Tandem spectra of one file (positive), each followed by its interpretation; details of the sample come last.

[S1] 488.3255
83.086|3
85.101|12 [C6H13+]
89.060|86 [C4H9O2+]
97.101|4 [C7H13+]
107.070|7 [C4H11O3+]
111.117|2
133.086|43 [C6H13O3+]
151.096|7 [C6H15O4+]
177.112|10 [C8H17O4+]
195.123|42 [C8H19O5+]
285.279|5 [C18H37O2+]
391.342|100 [C22H47O5+ (loss of H3NO3S)]
ID: Likely CCCCCCCCCCCCCCOCCOCCOCCOCCOS(=O)(=O)O or a close isomer (C22H46O8S, [M+NH4]+). Likely class: Organic sulfuric acids and derivatives. RT = 13.0 min.
Candidates for C22H46O8S [M+NH4]+, with the chance of each: CCCCCCCCCCCCCCOCCOCCOCCOCCOS(=O)(=O)O 0.74 | other 0.26

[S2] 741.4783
84.044|6 [C4H6NO+]
85.101|16 [C6H13+]
87.044|7 [C4H7O2+]
89.060|100 [C4H9O2+]
97.101|5 [C7H13+]
112.076|4 [C6H10NO+]
117.091|7 [C6H13O2+]
131.070|5 [C6H11O3+]
133.086|49 [C6H13O3+]
177.112|17 [C8H17O4+]
257.247|9 [C16H33O2+]
278.247|17 [C18H32NO+]
296.259|11 [C18H34NO2+]
301.275|6
408.274|6
459.271|9
576.499|4
627.468|39
633.403|12
644.494|82
648.427|13
723.546|8
ID: Tentative composition C32H73N2O14S+. Another ion of the same compound would help confirm this. RT = 12.1 min

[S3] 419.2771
81.070|9 [C6H9+]
93.070|6 [C7H9+]
95.086|14 [C7H11+]
105.070|6 [C8H9+]
107.085|8 [C8H11+]
109.101|10 [C8H13+]
119.086|7 [C9H11+]
121.101|8 [C9H13+]
123.117|5 [C9H15+]
133.101|9 [C10H13+]
135.117|6 [C10H15+]
145.101|6 [C11H13+]
147.117|6 [C11H15+]
149.096|4 [C10H13O+]
151.112|8 [C10H15O+]
157.101|8 [C12H13+]
159.117|6 [C12H15+]
173.133|5 [C13H17+]
365.321|7
383.331|29
401.345|5
419.276|100 [C23H40NaO5+ (precursor)]
ID: Ion C23H40NaO5+, likely [M+Na]+ of C23H40O5; structure open. Another ion of the same compound would help confirm this. RT = 10.8 min

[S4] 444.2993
85.101|13 [C6H13+]
87.044|3
89.060|100 [C4H9O2+]
97.101|2
99.117|4
107.070|9 [C4H11O3+]
133.086|34 [C6H13O3+]
151.096|95 [C6H15O4+]
170.058|2
200.117|2
285.279|2
309.278|3
347.316|77 [C20H43O4+ (loss of H3NO3S)]
ID: Likely 2-[2-(2-tetradecoxyethoxy)ethoxy]ethyl hydrogen sulfate, CCCCCCCCCCCCCCOCCOCCOCCOS(=O)(=O)O or a close isomer (C20H42O7S, [M+NH4]+). Likely class: Organic sulfuric acids and derivatives. RT = 13.0 min.
Candidates for C20H42O7S [M+NH4]+, with the chance of each: 2-[2-(2-tetradecoxyethoxy)ethoxy]ethyl hydrogen sulfate, CCCCCCCCCCCCCCOCCOCCOCCOS(=O)(=O)O 0.72 | other 0.28

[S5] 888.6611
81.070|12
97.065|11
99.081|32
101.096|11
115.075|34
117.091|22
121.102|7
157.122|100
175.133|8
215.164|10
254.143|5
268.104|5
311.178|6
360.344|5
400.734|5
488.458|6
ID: Low-mass fragments fit 157.122 C9H17O2+, 121.102 C9H13+, 117.091 C6H13O2+, 115.075 C6H11O2+, 101.096 C6H13O+, 99.081 C6H11O+, 97.065 C6H9O+, 81.070 C6H9+. No formula scored well. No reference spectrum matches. RT = 11.2 min

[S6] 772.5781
79.054|3
81.070|14 [C6H9+]
87.044|4
93.070|4 [C7H9+]
95.085|3
97.065|7 [C6H9O+]
99.080|34 [C6H11O+]
101.096|15 [C6H13O+]
107.085|3
109.065|3
115.075|34 [C6H11O2+]
117.091|18 [C6H13O2+]
121.101|4
133.086|2
133.101|3
157.101|3
157.122|100 [C9H17O2+]
175.133|9 [C9H19O3+]
184.073|4
215.164|10 [C12H23O3+]
233.175|4 [C12H25O4+]
447.347|4
ID: Tentative composition C39H82NO13+. RT = 10.9 min.
Candidates for C39H78O13 [M+NH4]+, with the chance of each: C=CCOCC(C)OCC(C)OCC(C)OCC(C)OCC(C)OCC(C)OCC(C)OCC(C)OCC(C)OCC(C)OCC(C)OCC(C)O (in silico) 0.09 | C=CCOC(C)COC(C)COC(C)COC(C)COC(C)COC(C)COC(C)COC(C)COC(C)COC(C)COC(C)COC(C)CO (in silico) 0.04 | other 0.87

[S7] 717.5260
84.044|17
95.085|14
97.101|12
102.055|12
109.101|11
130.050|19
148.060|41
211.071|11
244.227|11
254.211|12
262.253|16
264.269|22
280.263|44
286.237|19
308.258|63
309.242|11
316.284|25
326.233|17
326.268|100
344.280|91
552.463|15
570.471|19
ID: Low-mass fragments fit 148.060 C5H10NO4+, 130.050 C5H8NO3+, 109.101 C8H13+, 102.055 C4H8NO2+, 97.101 C7H13+, 95.085 C7H11+, 84.044 C4H6NO+. Possible markers: 84.044 (glutamate or glutamine fragment). Candidate ion formulas, none certain: C38H73N2O10+, score 0.21. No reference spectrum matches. RT = 12.3 min

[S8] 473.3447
81.070|18 [C6H9+]
83.086|8 [C6H11+]
85.065|8 [C5H9O+]
93.070|15 [C7H9+]
95.085|27 [C7H11+]
105.070|11 [C8H9+]
107.086|24 [C8H11+]
109.101|25 [C8H13+]
119.085|14 [C9H11+]
121.065|14 [C8H9O+]
121.101|16 [C9H13+]
123.117|14 [C9H15+]
125.096|9 [C8H13O+]
133.101|13 [C10H13+]
135.117|11 [C10H15+]
145.101|11 [C11H13+]
147.117|14 [C11H15+]
159.117|9 [C12H15+]
177.164|9 [C13H21+]
255.179|8
455.361|8
473.346|100 [C24H50NaO7+ (precursor)]
ID: Tentative composition C24H50NaO7+. Another ion of the same compound would help confirm this. RT = 10.9 min

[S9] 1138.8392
81.070|3
87.044|7 [C4H7O2+]
97.065|7 [C6H9O+]
99.081|16 [C6H11O+]
101.096|5 [C6H13O+]
115.075|29 [C6H11O2+]
117.091|100 [C6H13O2+]
157.122|5 [C9H17O2+]
159.138|3
175.133|33 [C9H19O3+]
195.040|3
233.174|10 [C12H25O4+]
315.797|3
495.262|4
528.580|3
619.600|3
663.455|4
873.563|4
ID: [M+NH4]+ of C57H116O20; best candidate, uncertain: CC(O)COC(C)COC(C)COC(C)COC(C)COC(C)COC(C)COC(C)COC(C)COC(C)COC(C)COC(C)COC(C)COC(C)COC(C)COC(C)COC(C)COC(C)COC(C)CO. RT = 11.2 min.
Candidates for C57H116O20 [M+NH4]+, with the chance of each: CC(O)COC(C)COC(C)COC(C)COC(C)COC(C)COC(C)COC(C)COC(C)COC(C)COC(C)COC(C)COC(C)COC(C)COC(C)COC(C)COC(C)COC(C)COC(C)CO 0.61 | other 0.39

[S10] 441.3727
81.070|37 [C6H9+]
85.065|91 [C5H9O+]
93.070|23 [C7H9+]
95.086|69 [C7H11+]
99.008|22
107.086|43 [C8H11+]
109.101|58 [C8H13+]
119.086|33 [C9H11+]
121.101|37 [C9H13+]
123.117|25 [C9H15+]
133.101|29 [C10H13+]
135.117|31 [C10H15+]
147.117|21 [C11H15+]
149.132|25 [C11H17+]
180.980|26
198.991|100
199.993|28
215.180|24 [C16H23+]
217.195|50 [C16H25+]
231.211|36 [C17H27+]
423.367|53
441.379|40
ID: The ion is C30H49O2+. RT = 11.7 min

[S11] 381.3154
81.070|15 [C6H9+]
83.085|8 [C6H11+]
95.085|27 [C7H11+]
97.101|4 [C7H13+]
107.086|5 [C8H11+]
109.101|13 [C8H13+]
119.085|5 [C9H11+]
121.101|6 [C9H13+]
123.117|7 [C9H15+]
125.096|4 [C8H13O+]
133.101|4 [C10H13+]
137.132|4 [C10H17+]
145.101|5 [C11H13+]
147.117|5 [C11H15+]
157.101|5 [C12H13+]
173.096|18 [C12H13O+]
175.112|27 [C12H15O+]
209.132|4 [C16H17+ (loss of C11H24O)]
340.358|21
363.304|18 [C27H39+ (loss of H2O)]
364.328|7
381.315|100 [C27H41O+ (precursor)]
ID: Tentative composition C27H41O+. RT = 11.4 min

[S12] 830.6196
79.054|2
81.070|14 [C6H9+]
87.044|3
97.065|8 [C6H9O+]
99.080|41 [C6H11O+]
101.096|13 [C6H13O+]
115.075|35 [C6H11O2+]
117.091|18 [C6H13O2+]
119.086|2
157.122|100 [C9H17O2+]
175.133|7 [C9H19O3+]
215.164|11 [C12H23O3+]
447.350|2
ID: Tentative composition C42H88NO14+. RT = 11.0 min.
Candidates for C42H84O14 [M+NH4]+, with the chance of each: C=CCOCC(C)OCC(C)OCC(C)OCC(C)OCC(C)OCC(C)OCC(C)OCC(C)OCC(C)OCC(C)OCC(C)OCC(C)OCC(C)O (in silico) 0.15 | other 0.85

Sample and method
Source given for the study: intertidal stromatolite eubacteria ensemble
Acquired on: Q Exactive
Sample: method: C18 reverse phase, positive ESI, Q Exactive; extract: methanol (100%); site: S2; setting: stromatolite barrage pool; material: pool water (dissolved organic matter)
Study: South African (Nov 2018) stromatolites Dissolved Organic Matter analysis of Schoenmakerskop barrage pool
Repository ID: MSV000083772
